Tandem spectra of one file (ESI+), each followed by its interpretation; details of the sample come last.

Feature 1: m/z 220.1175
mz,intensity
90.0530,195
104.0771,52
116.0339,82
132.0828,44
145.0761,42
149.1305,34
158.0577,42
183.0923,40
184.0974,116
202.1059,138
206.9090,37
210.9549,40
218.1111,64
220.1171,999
Composition C9H18NO5+; not identified further. Observed at 0.8 min.

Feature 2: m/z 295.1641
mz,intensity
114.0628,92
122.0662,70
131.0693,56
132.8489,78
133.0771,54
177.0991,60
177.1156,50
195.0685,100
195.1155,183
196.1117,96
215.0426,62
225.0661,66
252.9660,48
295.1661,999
Composition C15H23N2O4+; not identified further. This scan alone may not settle the call. Observed at 2.2 min.

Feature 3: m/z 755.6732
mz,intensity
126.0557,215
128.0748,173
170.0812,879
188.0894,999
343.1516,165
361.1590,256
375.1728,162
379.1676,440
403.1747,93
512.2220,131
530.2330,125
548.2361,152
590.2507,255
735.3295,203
Small ions: 170.0812 C8H12NO3+, 126.0557 C6H8NO2+. No confident formula. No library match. Observed at 2.3 min.

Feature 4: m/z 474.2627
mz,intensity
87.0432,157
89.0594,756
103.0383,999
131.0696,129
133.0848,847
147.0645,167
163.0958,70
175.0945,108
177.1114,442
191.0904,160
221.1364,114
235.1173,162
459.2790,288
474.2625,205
Small ions: 103.0383 C4H7O3+, 89.0594 C4H9O2+, 87.0432 C4H7O2+. Possible markers: 89.0594 (polyethylene glycol unit). Formula candidates: C22H40N3O6S+ (83% of fragment height). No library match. Observed at 2.7 min.

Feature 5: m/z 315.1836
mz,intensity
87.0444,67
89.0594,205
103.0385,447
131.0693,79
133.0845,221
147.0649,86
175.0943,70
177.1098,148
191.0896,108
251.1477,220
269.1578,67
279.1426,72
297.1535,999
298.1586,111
Probably not a sample metabolite as such: magnesium adduct ion, MgC15H31O3S+. Observed at 2.2 min.

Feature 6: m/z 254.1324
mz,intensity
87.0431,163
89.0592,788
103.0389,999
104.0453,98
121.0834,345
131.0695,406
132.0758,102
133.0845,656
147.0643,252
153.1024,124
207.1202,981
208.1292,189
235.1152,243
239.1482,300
Small ions: 153.1024 C8H13N2O+, 89.0592 C4H9O2+, 87.0431 C4H7O2+. Possible markers: 89.0592 (polyethylene glycol unit). No confident formula. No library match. Observed at 1.8 min.

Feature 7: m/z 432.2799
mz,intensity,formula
89.0594,337,C4H9O2+
133.0847,398,C6H13O3+
134.0891,31,
177.1114,191,C8H17O4+
221.1381,49,C10H21O5+
327.1989,26,
371.2248,26,
415.2525,999,C18H39O10+ (NH3 lost)
416.2568,179,
417.2610,23,
432.2796,374,C18H42NO10+ precursor
Likely Nonaethylene glycol, OCCOCCOCCOCCOCCOCCOCCOCCOCCO (C18H38O10, [M+NH4]+). Likely class: Organooxygen compounds. Observed at 2.6 min.
Structure candidates for C18H38O10 [M+NH4]+, most likely first: Nonaethylene glycol, OCCOCCOCCOCCOCCOCCOCCOCCOCCO, p=87%; something else, p=13%

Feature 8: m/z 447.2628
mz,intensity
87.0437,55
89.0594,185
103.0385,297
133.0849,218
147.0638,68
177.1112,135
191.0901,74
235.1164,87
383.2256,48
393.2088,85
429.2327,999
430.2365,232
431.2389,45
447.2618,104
Small ions: 103.0385 C4H7O3+, 89.0594 C4H9O2+, 87.0437 C4H7O2+. Possible markers: 89.0594 (polyethylene glycol unit). No confident formula. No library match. Observed at 2.6 min.

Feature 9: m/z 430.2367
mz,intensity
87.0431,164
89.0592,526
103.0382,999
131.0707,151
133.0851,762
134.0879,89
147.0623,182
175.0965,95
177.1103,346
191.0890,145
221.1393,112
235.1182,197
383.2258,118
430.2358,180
Small ions: 131.0707 C6H11O3+, 103.0382 C4H7O3+, 89.0592 C4H9O2+, 87.0431 C4H7O2+. Possible markers: 89.0592 (polyethylene glycol unit). No confident formula. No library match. Observed at 2.7 min.

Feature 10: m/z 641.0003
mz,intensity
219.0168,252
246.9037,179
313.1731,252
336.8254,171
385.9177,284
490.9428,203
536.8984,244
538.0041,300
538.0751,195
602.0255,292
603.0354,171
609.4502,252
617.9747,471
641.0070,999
Likely inorganic or metal-containing ion. Observed at 1.2 min.

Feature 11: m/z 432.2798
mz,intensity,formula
89.0593,364,C4H9O2+
133.0853,327,C6H13O3+
177.1114,151,C8H17O4+
221.1367,64,C10H21O5+
327.2026,42,
371.2255,31,
415.2527,999,C18H39O10+ (NH3 lost)
416.2566,173,
417.2563,37,
432.2785,305,C18H42NO10+ precursor
Likely Nonaethylene glycol, OCCOCCOCCOCCOCCOCCOCCOCCOCCO (C18H38O10, [M+NH4]+). Likely class: Organooxygen compounds. Observed at 2.6 min.
Structure candidates for C18H38O10 [M+NH4]+, most likely first: Nonaethylene glycol, OCCOCCOCCOCCOCCOCCOCCOCCOCCO, p=87%; something else, p=13%

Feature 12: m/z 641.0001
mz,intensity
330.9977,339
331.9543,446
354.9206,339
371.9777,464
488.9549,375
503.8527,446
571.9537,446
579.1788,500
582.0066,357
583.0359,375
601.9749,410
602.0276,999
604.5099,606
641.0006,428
Likely inorganic or metal-containing ion. Observed at 1.1 min.

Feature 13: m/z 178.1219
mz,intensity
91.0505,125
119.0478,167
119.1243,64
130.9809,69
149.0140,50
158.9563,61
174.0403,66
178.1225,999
Ion formula probably C11H16NO+. Observed at 1.8 min.

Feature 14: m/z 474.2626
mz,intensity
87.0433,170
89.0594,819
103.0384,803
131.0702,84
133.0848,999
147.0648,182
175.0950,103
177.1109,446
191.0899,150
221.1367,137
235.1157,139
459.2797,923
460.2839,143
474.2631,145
Small ions: 103.0384 C4H7O3+, 89.0594 C4H9O2+, 87.0433 C4H7O2+. Possible markers: 89.0594 (polyethylene glycol unit). No confident formula. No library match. Observed at 2.7 min.

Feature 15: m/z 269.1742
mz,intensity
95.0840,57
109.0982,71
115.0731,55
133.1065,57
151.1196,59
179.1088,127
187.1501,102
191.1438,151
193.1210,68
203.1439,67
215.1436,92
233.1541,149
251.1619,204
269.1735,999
Composition C15H25O4+; not identified further. Observed at 2.4 min.

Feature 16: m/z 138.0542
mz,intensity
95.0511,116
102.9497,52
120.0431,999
Composition C7H8NO2+; not identified further. This scan alone may not settle the call. Observed at 2.1 min.

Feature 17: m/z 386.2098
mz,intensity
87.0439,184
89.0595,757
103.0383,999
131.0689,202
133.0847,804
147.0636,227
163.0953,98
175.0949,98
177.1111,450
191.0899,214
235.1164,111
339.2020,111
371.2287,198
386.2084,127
Probably not a sample metabolite as such: magnesium adduct ion, MgC13H34N2O9+. Observed at 2.5 min.

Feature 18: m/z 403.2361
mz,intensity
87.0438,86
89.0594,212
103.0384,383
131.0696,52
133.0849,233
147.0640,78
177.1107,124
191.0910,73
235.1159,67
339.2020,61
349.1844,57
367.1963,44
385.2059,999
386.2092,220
Probably not a sample metabolite as such: magnesium adduct ion, MgC14H36N4O6Na+. Observed at 2.5 min.

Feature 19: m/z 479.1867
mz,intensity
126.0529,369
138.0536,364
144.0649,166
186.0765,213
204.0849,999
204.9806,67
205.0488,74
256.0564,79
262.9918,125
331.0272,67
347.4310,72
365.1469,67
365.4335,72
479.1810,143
Composition C19H31N2O12+; not identified further. Observed at 0.6 min.

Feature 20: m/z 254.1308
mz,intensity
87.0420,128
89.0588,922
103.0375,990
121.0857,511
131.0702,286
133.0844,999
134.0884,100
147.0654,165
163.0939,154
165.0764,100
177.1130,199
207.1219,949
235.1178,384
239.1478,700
No confident formula. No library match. Observed at 1.8 min.

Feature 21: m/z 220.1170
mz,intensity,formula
86.0692,19,
90.0552,394,C3H8NO2+
98.0239,23,C4H4NO2+
116.0339,34,C4H6NO3+
119.0747,26,
124.0763,67,C7H10NO+ (C2H8O4 lost)
142.0637,29,
143.9967,19,
184.0487,24,
184.0972,119,C9H14NO3+ (2 H2O lost)
202.1056,317,
203.1037,23,
207.0471,26,
220.1171,999,C9H18NO5+ precursor
Likely pantothenic acid, CC(C)(CO)C(O)C(=O)NCCC(=O)O (C9H17NO5, [M+H]+). Likely class: Organooxygen compounds. This scan alone may not settle the call. Observed at 0.8 min.
Structure candidates for C9H17NO5 [M+H]+, most likely first: pantothenic acid, CC(C)(CO)C(O)C(=O)NCCC(=O)O, p=86%; something else, p=14%

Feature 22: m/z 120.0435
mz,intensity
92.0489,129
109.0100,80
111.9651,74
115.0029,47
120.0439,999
Composition C7H6NO+; not identified further. This scan alone may not settle the call. Observed at 2.1 min.

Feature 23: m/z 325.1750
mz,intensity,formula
89.0615,34,
115.0730,24,
133.0857,51,C6H13O3+
147.0870,24,
170.9133,23,
189.1015,28,C11H13N2O+
190.1080,31,C8H16NO4+
207.0244,35,
207.1102,374,
225.1241,82,C11H17N2O3+
264.0495,24,
320.9354,35,
323.2299,27,
325.1745,999,C16H25N2O5+ precursor
Ion C16H25N2O5+, likely [M+H]+ of C16H24N2O5; structure open. This scan alone may not settle the call. Observed at 2.2 min.

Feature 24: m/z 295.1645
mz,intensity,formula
101.0577,63,
118.0856,45,C5H12NO2+
131.0493,45,C9H7O+
155.0652,41,
161.1070,44,C10H13N2+
168.9740,35,
176.1125,38,
180.0689,37,C12H8N2+•
187.1060,45,
187.1243,37,
195.1115,288,C10H15N2O2+
211.0059,38,
247.1438,41,C14H19N2O2+ (CH4O2 lost)
295.1646,999,C15H23N2O4+ precursor
Ion C15H23N2O4+, likely [M+H]+ of C15H22N2O4; structure open. This scan alone may not settle the call. Observed at 2.2 min.

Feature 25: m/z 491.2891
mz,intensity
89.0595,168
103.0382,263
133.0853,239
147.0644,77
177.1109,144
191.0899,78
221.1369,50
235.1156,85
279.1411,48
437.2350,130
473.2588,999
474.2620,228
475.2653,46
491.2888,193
Ion formula probably C28H44O5P+. This spectrum alone may not be enough to confirm it. Observed at 2.7 min.

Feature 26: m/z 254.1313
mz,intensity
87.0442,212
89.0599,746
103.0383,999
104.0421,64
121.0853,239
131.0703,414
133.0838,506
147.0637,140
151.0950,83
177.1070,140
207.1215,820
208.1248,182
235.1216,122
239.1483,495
No confident formula. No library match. Observed at 1.8 min.

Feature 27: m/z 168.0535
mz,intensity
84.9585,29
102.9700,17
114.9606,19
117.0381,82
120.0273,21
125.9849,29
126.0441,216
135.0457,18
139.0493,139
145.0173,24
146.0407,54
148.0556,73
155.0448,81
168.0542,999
Small ions: 155.0448 C6H7N2O3+, 139.0493 C6H7N2O2+. No confident formula. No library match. Observed at 2.2 min.

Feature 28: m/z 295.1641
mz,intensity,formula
83.0496,79,C5H7O+
103.0758,33,C5H11O2+
133.0742,29,
134.0748,29,
140.0683,35,
195.1122,270,C10H15N2O2+
218.8698,44,
235.0028,29,
235.1437,32,C13H19N2O2+ (C2H4O2 lost)
246.0618,33,
254.0787,42,
270.9051,36,
277.1010,28,
295.1648,999,C15H23N2O4+ precursor
Ion C15H23N2O4+, likely [M+H]+ of C15H22N2O4; structure open. Likely class: Carboxylic acids and derivatives. This scan alone may not settle the call. Observed at 2.3 min.

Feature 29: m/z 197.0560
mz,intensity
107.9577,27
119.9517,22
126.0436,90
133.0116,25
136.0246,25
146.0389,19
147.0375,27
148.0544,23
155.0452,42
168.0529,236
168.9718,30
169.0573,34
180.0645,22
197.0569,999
Mass differences fit C2H2O to 155.0452. No confident formula. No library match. Observed at 2.4 min.

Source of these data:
Species: Homo sapiens
MS platform: maXis impact HD
Sample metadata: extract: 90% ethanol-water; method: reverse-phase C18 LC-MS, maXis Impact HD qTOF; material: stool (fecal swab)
Dataset: American Gut Phase 1 - Metabolomics
